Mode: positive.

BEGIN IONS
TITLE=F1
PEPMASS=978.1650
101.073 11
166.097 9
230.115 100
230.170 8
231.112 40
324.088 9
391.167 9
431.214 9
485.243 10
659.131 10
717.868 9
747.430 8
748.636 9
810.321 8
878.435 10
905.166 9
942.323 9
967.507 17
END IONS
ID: Low-mass fragments fit 166.097 C8H12N3O+. tR 5.6 min.

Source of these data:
Species: Homo sapiens
Mass spectrometer: maXis
Extract: ethyl acetate and methanol
Method: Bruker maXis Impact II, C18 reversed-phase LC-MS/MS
Material: sputum
Clinical group: cystic fibrosis
Study: Longitudinal CF Sputum Samples
